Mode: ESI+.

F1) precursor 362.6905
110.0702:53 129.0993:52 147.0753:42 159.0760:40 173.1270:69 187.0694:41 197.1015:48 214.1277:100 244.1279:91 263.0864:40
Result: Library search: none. No formula scored well. By mass alone: 147.0753 C5H11N2O3+, 110.0702 C5H8N3+. RT 96 s.

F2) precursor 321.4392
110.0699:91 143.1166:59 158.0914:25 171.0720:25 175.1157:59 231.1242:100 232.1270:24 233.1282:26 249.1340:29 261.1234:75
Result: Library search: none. No formula scored well. RT 126 s.

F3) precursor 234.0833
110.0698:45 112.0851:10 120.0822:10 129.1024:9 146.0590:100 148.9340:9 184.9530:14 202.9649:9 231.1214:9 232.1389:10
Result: Reads as inorganic or metal-containing ion. This scan alone may not settle the call. Confidence 0.77. RT 117 s.

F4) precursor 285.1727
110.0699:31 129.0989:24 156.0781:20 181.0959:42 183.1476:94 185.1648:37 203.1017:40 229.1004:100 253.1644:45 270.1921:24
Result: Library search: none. No formula scored well. RT 126 s.

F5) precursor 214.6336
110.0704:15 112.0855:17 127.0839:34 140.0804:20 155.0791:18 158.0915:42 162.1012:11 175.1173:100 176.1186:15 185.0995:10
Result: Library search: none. No formula scored well. RT 94 s.

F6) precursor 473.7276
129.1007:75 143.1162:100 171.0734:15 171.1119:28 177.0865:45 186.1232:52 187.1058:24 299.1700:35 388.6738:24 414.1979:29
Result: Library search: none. No formula scored well. RT 121 s.

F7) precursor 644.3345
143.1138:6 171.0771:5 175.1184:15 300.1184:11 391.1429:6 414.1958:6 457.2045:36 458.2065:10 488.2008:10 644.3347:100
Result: Likely formula C26H45N9O10 ([M+H]+, ion C26H46N9O10+). Confidence 0.79. RT 142 s.
Fragment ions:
175.1184 C6H15N4O2+
414.1958 C17H28N5O7+
644.3347 C26H46N9O10+ precursor

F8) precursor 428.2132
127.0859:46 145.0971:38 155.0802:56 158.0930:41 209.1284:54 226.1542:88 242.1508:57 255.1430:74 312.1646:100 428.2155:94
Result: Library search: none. No formula scored well. RT 94 s.

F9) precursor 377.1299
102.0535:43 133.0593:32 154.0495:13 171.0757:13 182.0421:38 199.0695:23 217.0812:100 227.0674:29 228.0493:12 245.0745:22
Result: [M+H]+ of C13H20N4O9; a weak lead is Asp-Glu-Asn, NC(=O)CC(NC(=O)C(CCC(=O)O)NC(=O)C(N)CC(=O)O)C(=O)O or something close to it. Confidence 0.63. RT 104 s.
Structure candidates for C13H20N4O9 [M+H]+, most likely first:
Asp-Glu-Asn, NC(=O)CC(NC(=O)C(CCC(=O)O)NC(=O)C(N)CC(=O)O)C(=O)O 0.63
not listed 0.37
Fragment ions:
154.0495 C7H8NO3+
171.0757 C7H11N2O3+
199.0695 C8H11N2O4+
217.0812 C8H13N2O5+
227.0674 C12H9N3O2+•
228.0493 C9H10NO6+
245.0745 C9H13N2O6+

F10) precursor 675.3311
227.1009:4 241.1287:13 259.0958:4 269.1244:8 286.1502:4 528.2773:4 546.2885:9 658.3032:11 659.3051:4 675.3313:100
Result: Likely formula C27H46N8O12 ([M+H]+, ion C27H47N8O12+). Confidence 0.86. RT 133 s.
Structure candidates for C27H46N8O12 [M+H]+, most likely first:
CC(C)CC(NC(=O)C(CCC(=O)O)NC(=O)C(N)CCCN=C(N)N)C(=O)NC(CCC(=O)O)C(=O)NC(CCC(=O)O)C(=O)O 0.16
CCC(C)C(NC(=O)C(CCC(=O)O)NC(=O)C(N)CCCNC(=N)N)C(=O)NC(CCC(=O)O)C(=O)NC(CCC(=O)O)C(=O)O (in silico) 0.05
not listed 0.79
Fragment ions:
227.1009 C10H15N2O4+
658.3032 C27H44N7O12+ loss of NH3
675.3313 C27H47N8O12+ precursor

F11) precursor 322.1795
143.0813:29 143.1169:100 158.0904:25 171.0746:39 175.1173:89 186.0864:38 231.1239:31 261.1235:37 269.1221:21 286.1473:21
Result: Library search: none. No formula scored well. RT 114 s.

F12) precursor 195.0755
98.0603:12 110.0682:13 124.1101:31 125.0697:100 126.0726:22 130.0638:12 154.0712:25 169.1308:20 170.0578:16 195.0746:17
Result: Ion formula probably C9H11N2O3+. This scan alone may not settle the call. RT 118 s.

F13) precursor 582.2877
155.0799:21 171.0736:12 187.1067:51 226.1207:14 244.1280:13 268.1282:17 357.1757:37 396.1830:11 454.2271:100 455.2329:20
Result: Likely formula C25H39N7O9 ([M+H]+, ion C25H40N7O9+). Confidence 0.75. RT 147 s.
Structure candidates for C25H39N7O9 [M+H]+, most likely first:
CC(N)C(=O)NCC(=O)N1CCCC1C(=O)N1CC(O)CC1C(=O)NCC(=O)N1CCCC1C(=O)NC(C)C(=O)O (in silico) 0.16
not listed 0.84
Fragment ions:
155.0799 C5H9N5O+•
171.0736 C5H9N5O2+•
187.1067 C8H15N2O3+
244.1280 C10H18N3O4+
357.1757 C15H25N4O6+
396.1830 C12H26N7O8+
454.2271 C20H32N5O7+

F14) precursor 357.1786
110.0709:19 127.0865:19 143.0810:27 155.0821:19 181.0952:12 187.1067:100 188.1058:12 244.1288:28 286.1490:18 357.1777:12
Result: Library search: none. No formula scored well. By mass alone: 143.0810 C6H11N2O2+, 127.0865 C6H11N2O+. RT 94 s.

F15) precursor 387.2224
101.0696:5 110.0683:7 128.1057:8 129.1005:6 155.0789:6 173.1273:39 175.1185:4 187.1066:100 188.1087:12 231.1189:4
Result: Ion formula probably C17H31N4O6+. Confidence 0.56. RT 128 s.
Fragment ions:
101.0696 C4H9N2O+
128.1057 C7H14NO+
173.1273 C8H17N2O2+
175.1185 C6H15N4O2+
187.1066 C8H15N2O3+

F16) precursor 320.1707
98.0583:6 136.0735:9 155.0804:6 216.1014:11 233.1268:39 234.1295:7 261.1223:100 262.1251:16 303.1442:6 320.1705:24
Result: [M+H]+ of C15H21N5O3; a weak lead is N=C(N)NCCCC1NC(=O)C(Cc2ccc(O)cc2)NC1=O or something close to it. Likely class: Carboxylic acids and derivatives. Confidence 0.68. RT 105 s.
Structure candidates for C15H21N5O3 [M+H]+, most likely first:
N=C(N)NCCCC1NC(=O)C(Cc2ccc(O)cc2)NC1=O 0.68
not listed 0.32
Fragment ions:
155.0804 C7H11N2O2+
216.1014 C13H14NO2+
233.1268 C13H17N2O2+ loss of C2H5N3O
261.1223 C14H17N2O3+ loss of CH5N3
303.1442 C15H19N4O3+ loss of NH3
320.1705 C15H22N5O3+ precursor

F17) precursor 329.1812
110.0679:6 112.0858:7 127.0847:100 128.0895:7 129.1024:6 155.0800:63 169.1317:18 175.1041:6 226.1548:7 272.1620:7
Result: Ion formula probably C14H25N4O5+. This scan alone may not settle the call. RT 111 s.

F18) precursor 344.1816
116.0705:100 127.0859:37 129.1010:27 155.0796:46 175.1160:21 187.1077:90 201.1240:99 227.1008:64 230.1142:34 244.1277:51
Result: Ion formula probably C15H26N3O6+. Confidence 0.87. RT 131 s.
Fragment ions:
116.0705 C5H10NO2+
127.0859 C6H11N2O+
129.1010 C6H13N2O+
187.1077 C8H15N2O3+
201.1240 C9H17N2O3+
227.1008 C10H15N2O4+
244.1277 C10H18N3O4+

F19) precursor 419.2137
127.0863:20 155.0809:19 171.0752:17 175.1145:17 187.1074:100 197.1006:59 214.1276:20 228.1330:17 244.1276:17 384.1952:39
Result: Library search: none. No formula scored well. By mass alone: 171.0752 C7H11N2O3+. RT 126 s.

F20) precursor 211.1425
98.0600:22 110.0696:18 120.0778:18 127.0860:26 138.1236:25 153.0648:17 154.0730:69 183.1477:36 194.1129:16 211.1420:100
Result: [M+H]+ of C11H18N2O2; a weak lead is Cyclo(proline-leucine), CC(C)CC1NC(=O)C2CCCN2C1=O or something close to it. RT 134 s.

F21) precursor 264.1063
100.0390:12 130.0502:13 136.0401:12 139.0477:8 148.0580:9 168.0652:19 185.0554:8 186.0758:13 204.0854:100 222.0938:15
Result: Ion formula probably C10H18NO7+. Confidence 0.78. RT 84 s.
Fragment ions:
100.0390 C4H6NO2+
130.0502 C5H8NO3+
168.0652 C8H10NO3+ loss of C2H8O4
186.0758 C8H12NO4+ loss of C2H6O3
204.0854 C8H14NO5+ loss of C2H4O2

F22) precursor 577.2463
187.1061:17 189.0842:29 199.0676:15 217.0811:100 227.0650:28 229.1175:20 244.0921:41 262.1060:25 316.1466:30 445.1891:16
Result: Likely formula C22H36N6O12 ([M+H]+, ion C22H37N6O12+). This scan alone may not settle the call. Confidence 0.86. RT 90 s.
Fragment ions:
227.0650 C9H11N2O5+
244.0921 C9H14N3O5+
262.1060 C14H16NO4+

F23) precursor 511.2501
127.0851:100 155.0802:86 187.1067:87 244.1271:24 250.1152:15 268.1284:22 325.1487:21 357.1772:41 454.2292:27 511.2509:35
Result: [M+H]+ of C22H34N6O8; a weak lead is CC(NC(=O)C1CCCN1C(=O)CNC(=O)C1CC(O)CN1C(=O)C1CCCN1C(=O)CN)C(=O)O or something close to it. Likely class: Polypeptides. Confidence 0.59. RT 107 s.
Structure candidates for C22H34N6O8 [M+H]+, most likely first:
CC(NC(=O)C1CCCN1C(=O)CNC(=O)C1CC(O)CN1C(=O)C1CCCN1C(=O)CN)C(=O)O 0.59
not listed 0.41
Fragment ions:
155.0802 C7H11N2O2+
187.1067 C8H15N2O3+
268.1284 C12H18N3O4+
325.1487 C14H21N4O5+
454.2292 C20H32N5O7+ loss of C2H3NO
511.2509 C22H35N6O8+ precursor

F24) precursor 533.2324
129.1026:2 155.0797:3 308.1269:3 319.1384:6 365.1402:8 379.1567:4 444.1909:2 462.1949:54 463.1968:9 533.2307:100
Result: [M+Na]+ of C22H34N6O8; probably CC(NC(=O)C1CCCN1C(=O)CNC(=O)C1CC(O)CN1C(=O)C1CCCN1C(=O)CN)C(=O)O or a near isomer. Confidence 0.73. RT 113 s.
Structure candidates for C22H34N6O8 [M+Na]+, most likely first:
CC(NC(=O)C1CCCN1C(=O)CNC(=O)C1CC(O)CN1C(=O)C1CCCN1C(=O)CN)C(=O)O 0.73
not listed 0.27
Fragment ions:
129.1026 C6H13N2O+
308.1269 C19H18NO3+
533.2307 C22H34N6NaO8+ precursor

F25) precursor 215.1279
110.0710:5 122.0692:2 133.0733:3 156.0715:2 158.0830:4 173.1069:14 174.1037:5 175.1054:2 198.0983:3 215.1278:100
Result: Composition C12H15N4+; not identified further. This scan alone may not settle the call. Confidence 0.98. RT 160 s.
Fragment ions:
110.0710 C5H8N3+
158.0830 C10H10N2+•
173.1069 C11H13N2+ loss of CH2N2
215.1278 C12H15N4+ precursor

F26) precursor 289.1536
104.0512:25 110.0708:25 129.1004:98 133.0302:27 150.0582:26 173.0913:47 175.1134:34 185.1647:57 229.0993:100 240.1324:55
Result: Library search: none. No formula scored well. RT 131 s.

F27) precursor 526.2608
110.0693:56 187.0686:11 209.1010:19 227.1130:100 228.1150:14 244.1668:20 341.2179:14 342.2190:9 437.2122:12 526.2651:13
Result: [M+H]+ of C22H35N7O8; a weak lead is CC(C)CC(NC(=O)CNC(=O)C(N)CCC(=O)O)C(=O)NC(Cc1cnc[nH]1)C(=O)NC(C)C(=O)O or something close to it. Likely class: Polypeptides. Confidence 0.52. RT 160 s.
Structure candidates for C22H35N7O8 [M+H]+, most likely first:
CC(C)CC(NC(=O)CNC(=O)C(N)CCC(=O)O)C(=O)NC(Cc1cnc[nH]1)C(=O)NC(C)C(=O)O 0.24
CCC(C)C(NC(=O)CNC(=O)C(N)CCC(=O)O)C(=O)NC(Cc1cnc[nH]1)C(=O)NC(C)C(=O)O (in silico) 0.03
not listed 0.73
Fragment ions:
187.0686 C5H9N5O3+•
209.1010 C8H17O6+
437.2122 C19H29N6O6+ loss of C3H7NO2
526.2651 C22H36N7O8+ precursor

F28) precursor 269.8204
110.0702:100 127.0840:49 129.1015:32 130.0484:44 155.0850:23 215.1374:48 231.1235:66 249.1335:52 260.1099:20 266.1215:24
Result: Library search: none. No formula scored well. RT 124 s.

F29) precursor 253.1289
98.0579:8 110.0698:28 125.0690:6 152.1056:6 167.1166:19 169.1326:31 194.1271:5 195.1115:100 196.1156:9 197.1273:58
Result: [M+H]+ of C11H16N4O3; a weak lead is Pro-His, O=C(O)C(Cc1cnc[nH]1)NC(=O)C1CCCN1 or something close to it. Likely class: Carboxylic acids and derivatives. Confidence 0.51. RT 105 s.
Structure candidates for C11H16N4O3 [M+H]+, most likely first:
Pro-His, O=C(O)C(Cc1cnc[nH]1)NC(=O)C1CCCN1 0.39
Histidylproline, NC(Cc1c[nH]cn1)C(=O)N1CCCC1C(=O)O 0.06
not listed 0.55
Fragment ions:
152.1056 C9H14NO+
167.1166 C9H15N2O+ loss of C2H2N2O2
169.1326 C9H17N2O+ loss of C2N2O2
194.1271 C10H16N3O+ loss of CHNO2
195.1115 C10H15N2O2+ loss of CH2N2O
197.1273 C10H17N2O2+ loss of CN2O

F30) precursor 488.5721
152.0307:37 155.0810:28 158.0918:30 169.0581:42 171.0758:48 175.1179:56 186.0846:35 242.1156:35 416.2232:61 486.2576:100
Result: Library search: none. No formula scored well. By mass alone: 171.0758 C7H11N2O3+. RT 135 s.

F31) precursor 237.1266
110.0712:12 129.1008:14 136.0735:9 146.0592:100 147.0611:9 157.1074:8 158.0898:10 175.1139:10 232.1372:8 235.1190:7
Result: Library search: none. No formula scored well. RT 118 s.

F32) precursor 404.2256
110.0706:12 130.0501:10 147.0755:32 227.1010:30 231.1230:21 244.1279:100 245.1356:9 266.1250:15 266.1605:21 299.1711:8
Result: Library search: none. No formula scored well. By mass alone: 147.0755 C5H11N2O3+, 130.0501 C5H8NO3+, 110.0706 C5H8N3+. RT 121 s.

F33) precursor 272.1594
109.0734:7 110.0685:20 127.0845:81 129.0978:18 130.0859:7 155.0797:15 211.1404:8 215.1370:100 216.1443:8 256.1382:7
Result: Composition C12H22N3O4+; not identified further. This scan alone may not settle the call. RT 116 s.

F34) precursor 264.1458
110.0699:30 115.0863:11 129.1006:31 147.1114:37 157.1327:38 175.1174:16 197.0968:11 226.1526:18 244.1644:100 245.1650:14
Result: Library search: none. No formula scored well. By mass alone: 147.1114 C6H15N2O2+, 115.0863 C5H11N2O+. RT 123 s.

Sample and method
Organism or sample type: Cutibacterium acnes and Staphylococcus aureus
Acquired on: maXis
Preparation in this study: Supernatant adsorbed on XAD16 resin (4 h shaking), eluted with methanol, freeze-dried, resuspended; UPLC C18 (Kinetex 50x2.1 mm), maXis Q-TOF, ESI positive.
Medium: BHI liquid medium
Setting: anaerobic culture
Method: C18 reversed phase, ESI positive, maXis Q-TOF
Strain: KPA171202 and JE2
Material: culture supernatant XAD16 extract
Treatment: coculture
Study: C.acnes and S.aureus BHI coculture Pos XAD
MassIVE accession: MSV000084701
